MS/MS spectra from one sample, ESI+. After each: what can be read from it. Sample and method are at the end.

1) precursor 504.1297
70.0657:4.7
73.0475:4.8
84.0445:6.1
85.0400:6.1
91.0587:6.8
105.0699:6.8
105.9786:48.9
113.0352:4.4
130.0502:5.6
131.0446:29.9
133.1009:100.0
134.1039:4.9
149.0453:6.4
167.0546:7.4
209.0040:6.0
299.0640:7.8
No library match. Formula: undetermined. Low-mass fragments fit 149.0453 C5H9O5+, 130.0502 C5H8NO3+, 105.0699 C8H9+, 85.0400 C3H5N2O+, 84.0445 C4H6NO+.

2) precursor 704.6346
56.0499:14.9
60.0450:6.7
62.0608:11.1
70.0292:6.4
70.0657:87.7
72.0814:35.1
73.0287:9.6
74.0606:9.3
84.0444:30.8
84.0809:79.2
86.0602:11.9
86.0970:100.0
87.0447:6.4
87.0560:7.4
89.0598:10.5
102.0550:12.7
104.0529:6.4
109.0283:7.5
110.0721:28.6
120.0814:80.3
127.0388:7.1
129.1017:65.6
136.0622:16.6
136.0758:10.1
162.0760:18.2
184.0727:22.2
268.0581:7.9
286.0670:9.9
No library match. Ranked ion formulas (unconfirmed): C48H82NO2+ (score 0.50, explains 75%). Low-mass fragments fit 136.0758 C8H10NO+, 136.0622 C5H6N5+, 120.0814 C8H10N+, 110.0721 C5H8N3+, 102.0550 C4H8NO2+, 89.0598 C4H9O2+, 87.0560 C3H7N2O+, 87.0447 C4H7O2+, 86.0970 C5H12N+, 86.0602 C4H8NO+, 84.0809 C5H10N+, 84.0444 C4H6NO+, 74.0606 C3H8NO+, 73.0287 C3H5O2+, 72.0814 C4H10N+, 70.0657 C4H8N+, 70.0292 C3H4NO+, 62.0608 C2H8NO+, 60.0450 C2H6NO+, 56.0499 C3H6N+. Possible markers: 136.0622 (protonated adenine), 120.0814 (phenylalanine immonium), 110.0721 (histidine immonium).

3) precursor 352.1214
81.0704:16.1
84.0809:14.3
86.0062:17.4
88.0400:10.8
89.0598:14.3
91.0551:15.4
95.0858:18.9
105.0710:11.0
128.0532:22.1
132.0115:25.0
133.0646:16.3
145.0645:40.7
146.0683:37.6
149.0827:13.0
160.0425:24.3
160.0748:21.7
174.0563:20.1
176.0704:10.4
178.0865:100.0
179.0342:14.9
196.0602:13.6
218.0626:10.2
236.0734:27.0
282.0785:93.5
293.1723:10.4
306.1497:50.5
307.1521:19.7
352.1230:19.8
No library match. Formula: undetermined. Low-mass fragments fit 149.0827 C7H9N4+, 95.0858 C7H11+, 91.0551 C7H7+, 89.0598 C4H9O2+, 88.0400 C3H6NO2+, 84.0809 C5H10N+, 81.0704 C6H9+. Possible markers: 91.0551 (benzyl or tropylium).

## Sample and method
Organism listed for the study: Rattus norvegicus
MS platform: Thermo Q Exactive HF-X Orbitrap
Run details: method: positive ion mode, reversed phase HSS T3; material: Rat H9C2 cell line; chromatography: Reversed phase; ACQUITY UPLC HSS T3 (100 x 2.1mm,1.8um)
Project: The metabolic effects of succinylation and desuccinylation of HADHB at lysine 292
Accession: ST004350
